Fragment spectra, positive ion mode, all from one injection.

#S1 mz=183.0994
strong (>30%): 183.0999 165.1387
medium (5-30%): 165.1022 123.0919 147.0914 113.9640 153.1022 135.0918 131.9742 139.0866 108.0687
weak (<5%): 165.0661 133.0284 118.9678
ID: Precursor loses C2H5NO2 to 108.0687. By mass alone: 153.1022 C8H13N2O+, 139.0866 C7H11N2O+, 135.0918 C8H11N2+, 123.0919 C7H11N2+. RT 456 s.

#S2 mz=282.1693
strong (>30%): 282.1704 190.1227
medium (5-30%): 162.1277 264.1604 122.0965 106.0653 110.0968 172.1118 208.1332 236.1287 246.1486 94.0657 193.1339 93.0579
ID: Ion formula probably C15H24NO4+. Estimated probability 0.68. RT 457 s.
Peaks: 94.0657: C6H8N+ | 106.0653: C7H8N+ | 110.0968: C7H12N+ | 122.0965: C8H12N+ | 162.1277: C11H16N+ | 172.1118: C12H14N+ | 190.1227: C12H16NO+ (C3H8O3 lost) | 208.1332: C12H18NO2+ (C3H6O2 lost) | 236.1287: C13H18NO3+ (C2H6O lost) | 246.1486: C15H20NO2+ (2 H2O lost) | 264.1604: C15H22NO3+ (H2O lost) | 282.1704: C15H24NO4+ (precursor)

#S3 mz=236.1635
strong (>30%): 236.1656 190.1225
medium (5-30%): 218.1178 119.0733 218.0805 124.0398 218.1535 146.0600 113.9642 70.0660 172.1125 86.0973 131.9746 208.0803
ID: Ion formula probably C14H22NO2+. This spectrum alone may not be enough to confirm it. Estimated probability 0.58. RT 458 s.
Peaks: 70.0660: C4H8N+ | 86.0973: C5H12N+ | 119.0733: C8H9N+• | 124.0398: C6H6NO2+ | 172.1125: C12H14N+ (C2H8O2 lost) | 190.1225: C12H16NO+ (C2H6O lost) | 218.1535: C14H20NO+ (H2O lost) | 236.1656: C14H22NO2+ (precursor)

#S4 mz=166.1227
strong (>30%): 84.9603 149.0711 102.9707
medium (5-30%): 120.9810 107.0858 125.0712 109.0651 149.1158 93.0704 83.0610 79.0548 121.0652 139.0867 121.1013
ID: Composition C10H16NO+; not identified further. Much of the strong signal is not assigned to this ion. RT 459 s.

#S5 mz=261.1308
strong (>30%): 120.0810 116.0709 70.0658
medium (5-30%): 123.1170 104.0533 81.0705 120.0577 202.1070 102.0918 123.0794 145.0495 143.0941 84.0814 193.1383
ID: By mass alone: 123.1170 C9H15+, 120.0810 C8H10N+, 116.0709 C5H10NO2+, 102.0918 C5H12NO+, 81.0705 C6H9+. RT 459 s.

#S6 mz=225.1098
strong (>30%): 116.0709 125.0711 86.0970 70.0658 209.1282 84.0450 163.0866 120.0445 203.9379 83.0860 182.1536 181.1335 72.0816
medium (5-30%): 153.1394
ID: By mass alone: 163.0866 C9H11N2O+, 116.0709 C5H10NO2+, 86.0970 C5H12N+, 83.0860 C6H11+. RT 460 s.

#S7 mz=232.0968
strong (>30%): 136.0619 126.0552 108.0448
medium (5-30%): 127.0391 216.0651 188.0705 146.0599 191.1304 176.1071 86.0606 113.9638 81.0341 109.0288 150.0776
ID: Ion formula probably C13H14NO3+. This spectrum alone may not be enough to confirm it. Estimated probability 0.61. RT 462 s.
Peaks: 81.0341: C5H5O+ | 86.0606: C4H8NO+ | 108.0448: C6H6NO+ | 109.0288: C6H5O2+ | 126.0552: C6H8NO2+ | 127.0391: C6H7O3+ | 146.0599: C9H8NO+ (C4H6O2 lost) | 176.1071: C11H14NO+ (C2O2 lost) | 188.0705: C11H10NO2+ (C2H4O lost) | 216.0651: C12H10NO3+ (CH4 lost)

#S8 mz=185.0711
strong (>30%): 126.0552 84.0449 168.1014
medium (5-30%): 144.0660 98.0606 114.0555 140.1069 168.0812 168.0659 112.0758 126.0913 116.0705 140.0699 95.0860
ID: By mass alone: 95.0860 C7H11+, 84.0449 C4H6NO+. RT 463 s.

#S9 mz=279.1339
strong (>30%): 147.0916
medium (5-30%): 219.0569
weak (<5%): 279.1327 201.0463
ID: Likely alpha-ribazole, Cc1cc2ncn(C3OC(CO)C(O)C3O)c2cc1C (C14H18N2O4, [M+H]+). Estimated probability 0.79. RT 463 s.
Chance of each structure for C14H18N2O4 [M+H]+: 0.79 alpha-ribazole, Cc1cc2ncn(C3OC(CO)C(O)C3O)c2cc1C | 0.21 not listed
Peaks: 147.0916: C9H11N2+ from *n1cnc2cc(C)c(C)cc21 | 279.1327: C14H19N2O4+ (precursor)

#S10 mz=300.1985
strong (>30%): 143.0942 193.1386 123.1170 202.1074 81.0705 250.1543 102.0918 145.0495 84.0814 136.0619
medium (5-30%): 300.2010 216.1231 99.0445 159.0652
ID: By mass alone: 123.1170 C9H15+, 102.0918 C5H12NO+, 99.0445 C5H7O2+, 84.0814 C5H10N+, 81.0705 C6H9+. RT 463 s.

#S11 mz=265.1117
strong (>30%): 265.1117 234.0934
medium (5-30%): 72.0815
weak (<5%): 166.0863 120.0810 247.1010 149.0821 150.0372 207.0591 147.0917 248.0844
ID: Ion formula probably C12H17N4OS+. Estimated probability 0.74. RT 465 s.
Peaks: 72.0815: C4H10N+ | 120.0810: C8H10N+ | 234.0934: C11H14N4S+• | 247.1010: C12H15N4S+ (H2O lost) | 265.1117: C12H17N4OS+ (precursor)

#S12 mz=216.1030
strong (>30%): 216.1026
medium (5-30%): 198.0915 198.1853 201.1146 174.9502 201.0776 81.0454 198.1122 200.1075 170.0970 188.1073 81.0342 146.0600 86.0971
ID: Precursor loses CH2O2 to 170.0970. By mass alone: 170.0970 C12H12N+, 146.0600 C9H8NO+, 81.0454 C4H5N2+. RT 465 s.

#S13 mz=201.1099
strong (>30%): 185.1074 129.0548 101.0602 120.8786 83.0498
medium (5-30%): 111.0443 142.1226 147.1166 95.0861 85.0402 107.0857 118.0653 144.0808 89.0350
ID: By mass alone: 129.0548 C6H9O3+, 118.0653 C8H8N+. RT 466 s.

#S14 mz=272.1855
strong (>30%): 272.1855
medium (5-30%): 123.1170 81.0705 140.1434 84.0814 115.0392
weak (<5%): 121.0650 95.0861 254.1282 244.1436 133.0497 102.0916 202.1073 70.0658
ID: [M+H]+ of C14H25NO4; a weak lead is COC(=O)CCC(=O)OC1CC(C)(C)NC(C)(C)C1 or something close to it. Estimated probability 0.51. RT 466 s.
Chance of each structure for C14H25NO4 [M+H]+: 0.38 COC(=O)CCC(=O)OC1CC(C)(C)NC(C)(C)C1 | 0.37 CC1(C)CC(OC(=O)CCCC(=O)O)CC(C)(C)N1 | 0.25 not listed
Peaks: 70.0658: C4H8N+ | 81.0705: C6H9+ | 84.0814: C5H10N+ | 95.0861: C7H11+ | 102.0916: C5H12NO+ | 115.0392: C5H7O3+ | 121.0650: C8H9O+ | 123.1170: C9H15+ | 133.0497: C5H9O4+ | 140.1434: C9H18N+ | 202.1073: C9H16NO4+ (C5H10 lost) | 272.1855: C14H26NO4+ (precursor)

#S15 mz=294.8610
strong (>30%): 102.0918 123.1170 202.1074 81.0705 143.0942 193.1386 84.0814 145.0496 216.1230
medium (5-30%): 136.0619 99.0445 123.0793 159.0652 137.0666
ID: By mass alone: 84.0814 C5H10N+, 81.0705 C6H9+. RT 467 s.

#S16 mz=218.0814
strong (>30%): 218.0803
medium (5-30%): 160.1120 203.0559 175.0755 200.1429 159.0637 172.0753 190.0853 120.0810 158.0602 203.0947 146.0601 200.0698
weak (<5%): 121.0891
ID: Ion C12H12NO3+, likely [M+H]+ of C12H11NO3; structure open. RT 467 s.

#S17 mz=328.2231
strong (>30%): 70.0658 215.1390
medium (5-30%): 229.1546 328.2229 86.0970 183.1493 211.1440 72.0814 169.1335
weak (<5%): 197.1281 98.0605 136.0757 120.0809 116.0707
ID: [M+H]+ of C16H29N3O4; a weak lead is CCC(C)C(NC(=O)C1CCCN1C(=O)C(N)C(C)C)C(=O)O or something close to it. Estimated probability 0.52. RT 468 s.
Chance of each structure for C16H29N3O4 [M+H]+: 0.28 Ile-Pro-Val, CCC(C)C(N)C(=O)N1CCCC1C(=O)NC(C(=O)O)C(C)C | 0.10 Leu-Pro-Val, CC(C)CC(N)C(=O)N1CCCC1C(=O)NC(C(=O)O)C(C)C | 0.03 CCC(C)C(NC(=O)C1CCCN1C(=O)C(N)C(C)C)C(=O)O | 0.59 not listed
Peaks: 70.0658: C4H8N+ | 72.0814: C4H10N+ | 86.0970: C5H12N+ | 169.1335: C9H17N2O+ | 183.1493: C10H19N2O+ | 197.1281: C10H17N2O2+ | 211.1440: C11H19N2O2+ | 215.1390: C10H19N2O3+ | 229.1546: C11H21N2O3+ (C5H9NO lost) | 328.2229: C16H30N3O4+ (precursor)

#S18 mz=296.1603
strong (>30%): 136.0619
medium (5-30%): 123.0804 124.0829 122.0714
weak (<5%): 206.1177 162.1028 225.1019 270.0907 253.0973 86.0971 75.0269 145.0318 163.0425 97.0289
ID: Ion formula probably C14H22N3O4+. RT 469 s.

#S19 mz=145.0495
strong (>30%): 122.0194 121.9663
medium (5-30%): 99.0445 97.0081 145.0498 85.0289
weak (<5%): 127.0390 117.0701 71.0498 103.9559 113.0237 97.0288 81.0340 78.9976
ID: Composition C6H9O4+; not identified further. Much of the strong signal is not assigned to this ion. RT 469 s.

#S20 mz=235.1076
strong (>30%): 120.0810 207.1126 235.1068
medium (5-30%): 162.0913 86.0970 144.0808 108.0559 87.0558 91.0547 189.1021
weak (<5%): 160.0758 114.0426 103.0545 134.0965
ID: [M+H]+ of C12H14N2O3; a weak lead is CYCLO(-PHE-SER), O=C1NC(Cc2ccccc2)C(=O)NC1CO or something close to it. Estimated probability 0.61. RT 471 s.
Chance of each structure: 0.61 CYCLO(-PHE-SER), O=C1NC(Cc2ccccc2)C(=O)NC1CO as [M+H]+ | 0.06 Ser-phe, NC(CO)C(=O)NC(Cc1ccccc1)C(=O)O as [M+H-H2O]+ | 0.33 not listed
Peaks: 87.0558: C3H7N2O+ | 91.0547: C7H7+ | 120.0810: C8H10N+ | 144.0808: C10H10N+ (C2H5NO3 lost) | 160.0758: C10H10NO+ (C2H5NO2 lost) | 162.0913: C10H12NO+ (C2H3NO2 lost) | 189.1021: C11H13N2O+ (CH2O2 lost) | 207.1126: C11H15N2O2+ (CO lost) | 235.1068: C12H15N2O3+ (precursor)

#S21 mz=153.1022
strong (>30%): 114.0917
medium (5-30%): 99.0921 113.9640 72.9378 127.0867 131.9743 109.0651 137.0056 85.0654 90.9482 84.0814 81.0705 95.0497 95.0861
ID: Composition C8H13N2O+; not identified further. A better scan would help confirm this. Estimated probability 0.94. RT 472 s.
Peaks: 81.0705: C6H9+ (C2H4N2O lost) | 84.0814: C5H10N+ (C3H3NO lost) | 85.0654: C5H9O+ (C3H4N2 lost) | 95.0497: C6H7O+ (C2H6N2 lost) | 95.0861: C7H11+ (CH2N2O lost) | 99.0921: C5H11N2+ (C3H2O lost) | 109.0651: C7H9O+ (CH4N2 lost) | 114.0917: C6H12NO+ (C2HN lost) | 127.0867: C6H11N2O+ (C2H2 lost)

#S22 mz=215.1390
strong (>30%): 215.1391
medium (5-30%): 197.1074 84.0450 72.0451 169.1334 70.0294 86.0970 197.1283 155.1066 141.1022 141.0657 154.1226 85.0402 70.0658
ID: Ion C10H19N2O3+, likely [M+H]+ of C10H18N2O3; structure open. Estimated probability 0.79. RT 472 s.
Chance of each structure for C10H18N2O3 [M+H]+: 0.13 CC(C)CC1NC(=O)C(C(C)O)NC1=O | 0.06 Dethiobiotin, CC1NC(=O)NC1CCCCCC(=O)O | 0.03 3-butan-2-yl-6-(1-hydroxyethyl)piperazine-2,5-dione, CCC(C)C1NC(=O)C(C(C)O)NC1=O (in silico) | 0.78 not listed
Peaks: 70.0294: C3H4NO+ | 70.0658: C4H8N+ | 72.0451: C3H6NO+ | 84.0450: C4H6NO+ | 85.0402: C3H5N2O+ | 86.0970: C5H12N+ | 141.0657: C6H9N2O2+ (C4H10O lost) | 141.1022: C7H13N2O+ (C3H6O2 lost) | 154.1226: C9H16NO+ (CH3NO2 lost) | 155.1066: C9H15O2+ (CH4N2O lost) | 169.1334: C9H17N2O+ (CH2O2 lost) | 197.1283: C10H17N2O2+ (H2O lost) | 215.1391: C10H19N2O3+ (precursor)

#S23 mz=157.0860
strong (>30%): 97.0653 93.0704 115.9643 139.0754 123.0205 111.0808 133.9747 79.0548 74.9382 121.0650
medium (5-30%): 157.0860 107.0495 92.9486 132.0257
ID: Ion formula probably C8H13O3+. This spectrum alone may not be enough to confirm it. Estimated probability 0.68. RT 473 s.
Chance of each structure for C8H12O3 [M+H]+: 0.09 4-(3-oxobutyl)oxolan-2-one, CC(=O)CCC1COC(=O)C1 | 0.05 5-(3-oxobutyl)oxolan-2-one, CC(=O)CCC1CCC(=O)O1 | 0.04 5,5-dimethyl-3,3a,6,6a-tetrahydrofuro[3,2-b]furan-2-one, CC1(C)CC2OC(=O)CC2O1 | 0.82 not listed
Peaks: 79.0548: C6H7+ (C2H6O3 lost) | 93.0704: C7H9+ (CH2O2 + H2O lost) | 97.0653: C6H9O+ (C2H4O2 lost) | 107.0495: C7H7O+ (CH6O2 lost) | 111.0808: C7H11O+ (CH2O2 lost) | 121.0650: C8H9O+ (2 H2O lost) | 139.0754: C8H11O2+ (H2O lost) | 157.0860: C8H13O3+ (precursor)

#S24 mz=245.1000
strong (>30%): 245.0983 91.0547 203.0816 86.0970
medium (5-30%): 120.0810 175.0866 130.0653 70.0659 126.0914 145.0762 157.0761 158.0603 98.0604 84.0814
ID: By mass alone: 145.0762 C9H9N2+, 126.0914 C7H12NO+, 120.0810 C8H10N+, 98.0604 C5H8NO+, 91.0547 C7H7+, 86.0970 C5H12N+, 84.0814 C5H10N+. RT 475 s.

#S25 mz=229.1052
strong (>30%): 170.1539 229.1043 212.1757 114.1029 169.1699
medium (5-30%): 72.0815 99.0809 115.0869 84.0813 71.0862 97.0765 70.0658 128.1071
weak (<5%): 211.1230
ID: By mass alone: 114.1029 C5H12N3+, 99.0809 C6H11O+, 97.0765 C5H9N2+, 84.0813 C5H10N+. RT 477 s.

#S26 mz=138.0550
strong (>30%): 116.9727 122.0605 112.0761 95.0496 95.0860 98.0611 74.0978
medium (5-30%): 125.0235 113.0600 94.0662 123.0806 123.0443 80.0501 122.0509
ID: Composition C7H8NO2+; not identified further. Much of the strong signal is not assigned to this ion. RT 478 s.

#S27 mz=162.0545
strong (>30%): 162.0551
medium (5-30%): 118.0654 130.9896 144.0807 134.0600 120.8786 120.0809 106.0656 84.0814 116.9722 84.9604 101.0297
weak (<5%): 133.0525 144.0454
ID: Ion formula probably C9H8NO2+. RT 478 s.

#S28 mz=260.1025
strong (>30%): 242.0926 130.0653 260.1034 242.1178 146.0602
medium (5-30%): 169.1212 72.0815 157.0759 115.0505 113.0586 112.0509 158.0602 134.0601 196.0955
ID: Ion C13H14N3O3+, likely [M+H]+ of C13H13N3O3; structure open. Estimated probability 0.73. RT 479 s.
Chance of each structure for C13H13N3O3 [M+H]+: 0.19 O=C1NCC(=O)N2C1CC1(O)c3ccccc3NC21 (in silico) | 0.81 not listed
Peaks: 112.0509: C4H6N3O+ | 115.0505: C4H7N2O2+ | 130.0653: C9H8N+ | 134.0601: C8H8NO+ | 146.0602: C9H8NO+ | 157.0759: C10H9N2+ | 158.0602: C10H8NO+ | 242.0926: C13H12N3O2+ (H2O lost) | 260.1034: C13H14N3O3+ (precursor)

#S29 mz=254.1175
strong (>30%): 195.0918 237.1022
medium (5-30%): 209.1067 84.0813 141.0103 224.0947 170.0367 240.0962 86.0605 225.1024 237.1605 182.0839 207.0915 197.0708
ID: Probably not a sample metabolite as such: calcium adduct ion, CaC10H20N3O2+. Estimated probability 0.54. RT 480 s.

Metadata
Acquired on: Q Exactive
Extract: ethyl acetate
Medium: OBA agar
Run type: medium control
Study: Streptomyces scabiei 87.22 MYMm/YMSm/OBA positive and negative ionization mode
